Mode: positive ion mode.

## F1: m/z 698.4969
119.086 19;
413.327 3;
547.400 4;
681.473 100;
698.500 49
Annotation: Tentative composition C42H68NO7+. (p = 0.58). Observed at 6.1 min.
Chance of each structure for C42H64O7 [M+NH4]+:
CCCCCCCCCCCCCCCCCC(=O)OCC(O)C1OC(c2ccc(C)c(C)c2)OC2COC(c3ccc(C)c(C)c3)OC21 14%
something else 86%
Peak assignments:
119.086 = C9H11+
547.400 = C33H55O6+
681.473 = C42H65O7+ (NH3 lost)
698.500 = C42H68NO7+ precursor

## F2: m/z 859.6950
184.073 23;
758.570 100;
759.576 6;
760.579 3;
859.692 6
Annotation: Tentative composition C48H96N2O8P+. Another ion of the same compound would help confirm this. (p = 0.61). Observed at 6.3 min.
Peak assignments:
184.073 = C5H15NO4P+
758.570 = C42H81NO8P+
859.692 = C48H96N2O8P+ precursor

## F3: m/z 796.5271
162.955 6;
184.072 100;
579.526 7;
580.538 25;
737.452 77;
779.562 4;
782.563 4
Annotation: A weak lead: PC 34:2, C42H80NO8P, [M+K]+. Another ion of the same compound would help confirm this. (p = 0.55). Observed at 6.3 min.
Peak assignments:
162.955 = C2H5KO4P+
737.452 = C39H71KO8P+ (C3H9N lost)

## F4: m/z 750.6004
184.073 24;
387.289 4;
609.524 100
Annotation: Ranked ion formulas (unconfirmed): C41H85NO8P+ 0.65; C48H80NO5+ 0.08. The first would be C41H84NO8P as [M+H]+. Assuming C41H85NO8P+: peaks explained: 609.524 C34H74O6P+, 387.289 C25H39O3+, 184.073 C5H15NO4P+. Observed at 6.6 min.

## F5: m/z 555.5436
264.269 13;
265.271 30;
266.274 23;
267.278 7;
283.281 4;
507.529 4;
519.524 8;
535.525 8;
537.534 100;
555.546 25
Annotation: Ranked ion formulas (unconfirmed): C34H71N2O3+ 0.81. The first would be C34H70N2O3 as [M+H]+. Assuming C34H71N2O3+: fragment formulas: 537.534 C34H69N2O2+, 519.524 C34H67N2O+, 264.269 C18H34N+. Observed at 7.1 min.

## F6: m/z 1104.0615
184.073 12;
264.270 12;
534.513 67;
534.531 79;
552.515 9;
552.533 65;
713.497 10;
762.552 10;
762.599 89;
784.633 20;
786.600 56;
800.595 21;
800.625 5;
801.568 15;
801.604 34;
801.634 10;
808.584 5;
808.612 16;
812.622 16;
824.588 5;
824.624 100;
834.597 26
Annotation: Tentative composition C70H139N2O6+. A better scan would help confirm this. Much of the strong signal is not assigned to this ion. Observed at 7.2 min.

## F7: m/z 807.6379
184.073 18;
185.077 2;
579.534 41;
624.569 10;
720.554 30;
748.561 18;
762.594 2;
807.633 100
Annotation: Ion formula C45H89N2NaO6P+; adduct and structure open. (p = 0.97). Observed at 7.2 min.
Peak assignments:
748.561 = C42H80NNaO6P+ (C3H9N lost)
807.633 = C45H89N2NaO6P+ precursor

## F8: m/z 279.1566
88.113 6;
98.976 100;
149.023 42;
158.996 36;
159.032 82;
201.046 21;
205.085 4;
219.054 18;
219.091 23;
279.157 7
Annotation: Probably not a sample metabolite as such: calcium adduct ion, CaC10H27N2O4+. (p = 0.73). Observed at 7.5 min.

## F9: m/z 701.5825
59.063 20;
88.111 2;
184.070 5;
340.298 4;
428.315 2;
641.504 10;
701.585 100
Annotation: Tentative composition C43H77N2O5+. Another ion of the same compound would help confirm this. Observed at 7.6 min.

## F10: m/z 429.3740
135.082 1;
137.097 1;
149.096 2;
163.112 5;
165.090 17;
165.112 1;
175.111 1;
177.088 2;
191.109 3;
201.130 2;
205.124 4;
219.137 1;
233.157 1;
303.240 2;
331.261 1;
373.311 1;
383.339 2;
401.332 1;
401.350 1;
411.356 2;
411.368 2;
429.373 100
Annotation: Ion formula C29H49O2+; adduct and structure open. Class: Prenol lipids. A better scan would help confirm this. (p = 0.97). Observed at 7.7 min.
Chance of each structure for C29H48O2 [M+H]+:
Cc1c(C)c2c(c(C)c1O)C=CC(C)(CCCC(C)CCCC(C)CCCC(C)C)O2 24%
C=C(C)C(CCC(C)CCCC(C)C)CCC1(C)CCc2c(C)c(O)c(C)c(C)c2O1 4%
something else 72%
Peak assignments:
137.097 = C9H13O+
149.096 = C10H13O+
163.112 = C11H15O+
165.090 = C10H13O2+
175.111 = C12H15O+
205.124 = C13H17O2+
219.137 = C14H19O2+
331.261 = C22H35O2+ (C7H14 lost)
373.311 = C25H41O2+ (C4H8 lost)
429.373 = C29H49O2+ precursor

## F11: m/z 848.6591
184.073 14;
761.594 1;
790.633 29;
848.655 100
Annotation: Tentative composition C50H91NO7P+. A better scan would help confirm this. Observed at 7.8 min.

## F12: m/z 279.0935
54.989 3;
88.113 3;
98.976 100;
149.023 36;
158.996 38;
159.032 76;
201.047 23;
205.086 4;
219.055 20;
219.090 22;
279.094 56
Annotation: Reads as metal adduct ion. (p = 0.62). Observed at 8.0 min.

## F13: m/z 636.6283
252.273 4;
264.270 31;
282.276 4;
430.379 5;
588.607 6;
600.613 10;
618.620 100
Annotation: A weak lead: Cer 41:1;O2, C41H81NO3, [M+H]+. (p = 0.55). Observed at 8.1 min.
Peak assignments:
264.270 = C18H34N+
588.607 = C40H78NO+ (CH4O2 lost)
618.620 = C41H80NO2+ (H2O lost)

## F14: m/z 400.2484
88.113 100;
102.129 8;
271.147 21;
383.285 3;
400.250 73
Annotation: Ranked ion formulas (unconfirmed): C24H34NO4+ 0.69. The first would be C24H33NO4 as [M+H]+. Assuming C24H34NO4+: fragment formulas: 271.147 C21H19+, 102.129 C6H16N+, 88.113 C5H14N+. Observed at 8.1 min.

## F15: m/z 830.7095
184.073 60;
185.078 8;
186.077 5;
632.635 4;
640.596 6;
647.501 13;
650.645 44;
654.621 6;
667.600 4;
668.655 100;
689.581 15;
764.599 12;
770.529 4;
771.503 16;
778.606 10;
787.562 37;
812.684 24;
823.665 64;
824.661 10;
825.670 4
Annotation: Neutral losses: C6H10O5 to 668.655, C6H12O6 to 650.645. Observed at 8.2 min.

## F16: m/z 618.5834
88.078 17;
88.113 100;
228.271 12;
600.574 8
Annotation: Ranked ion formulas (unconfirmed): C40H76NO3+ 0.92. The first would be C40H75NO3 as [M+H]+. Assuming C40H76NO3+: peaks explained: 600.574 C40H74NO2+, 88.113 C5H14N+. Observed at 8.2 min.

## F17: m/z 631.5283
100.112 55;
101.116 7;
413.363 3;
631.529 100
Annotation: Ion formula C38H72NaO5+; adduct and structure open. Another ion of the same compound would help confirm this. Observed at 8.2 min.

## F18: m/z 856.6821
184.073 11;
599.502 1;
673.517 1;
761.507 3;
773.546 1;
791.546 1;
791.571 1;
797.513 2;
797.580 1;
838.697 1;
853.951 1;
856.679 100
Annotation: Tentative composition C49H95NO8P+. (p = 0.84). Observed at 8.5 min.
Peak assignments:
184.073 = C5H15NO4P+
673.517 = C38H74O7P+
856.679 = C49H95NO8P+ precursor

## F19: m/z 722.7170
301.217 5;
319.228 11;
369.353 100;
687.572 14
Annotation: Ranked ion formulas (unconfirmed): C50H92NO+ 0.78. The first would be C50H88O as [M+NH4]+. Observed at 8.5 min.

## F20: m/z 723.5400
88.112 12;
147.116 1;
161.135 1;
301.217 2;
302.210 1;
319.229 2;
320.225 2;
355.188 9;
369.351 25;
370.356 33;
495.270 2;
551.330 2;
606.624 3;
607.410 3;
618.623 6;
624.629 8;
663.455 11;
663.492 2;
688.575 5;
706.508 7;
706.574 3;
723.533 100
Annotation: Tentative composition C47H72NaO4+. Another ion of the same compound would help confirm this. (p = 0.62). Observed at 8.6 min.
Peak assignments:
301.217 = C20H29O2+
607.410 = C40H56NaO3+
723.533 = C47H72NaO4+ precursor

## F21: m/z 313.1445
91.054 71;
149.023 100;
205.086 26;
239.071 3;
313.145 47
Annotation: Likely Benzyl butyl phthalate, CCCCOC(=O)c1ccccc1C(=O)OCc1ccccc1 or a close isomer (C19H20O4, [M+H]+). Class: Benzene and substituted derivatives. (p = 0.81). Observed at 8.6 min.
Chance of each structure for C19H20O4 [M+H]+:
Benzyl butyl phthalate, CCCCOC(=O)c1ccccc1C(=O)OCc1ccccc1 45%
something else 55%
Peak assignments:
91.054 = C7H7+
149.023 = C8H5O3+
205.086 = C12H13O3+
313.145 = C19H21O4+ precursor

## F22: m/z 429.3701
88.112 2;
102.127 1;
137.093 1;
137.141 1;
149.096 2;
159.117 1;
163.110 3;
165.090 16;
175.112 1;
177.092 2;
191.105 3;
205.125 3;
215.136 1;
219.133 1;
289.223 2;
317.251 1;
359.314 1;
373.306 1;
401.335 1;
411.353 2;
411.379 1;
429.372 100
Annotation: Ranked ion formulas (unconfirmed): C24H49N2O4+ 0.83. The first would be C24H48N2O4 as [M+H]+. Assuming C24H49N2O4+: assigned ions: 401.335 C22H45N2O4+, 373.306 C20H41N2O4+, 359.314 C21H43O4+, 219.133 C9H19N2O4+, 177.092 C11H13O2+, 175.112 C12H15O+, 165.090 C10H13O2+, 163.110 C11H15O+, 159.117 C12H15+, 149.096 C10H13O+, 102.127 C6H16N+, 88.112 C5H14N+. Observed at 8.7 min.

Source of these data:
Source: Rattus norvegicus
Study design: Plasma metabolomics of rats selected for high or low response to training (HRT, LRT) or high or low intrinsic running capacity (HCR, LCR). Aged rats were trained or left untrained, and young, mature and old animals were compared.
Material: plasma
Time: 106 week of age
Strain: high responder to training (HRT)
Method: RP LC-QTOF
Sex: Female
Treatment: 8 weeks exercise training
Study: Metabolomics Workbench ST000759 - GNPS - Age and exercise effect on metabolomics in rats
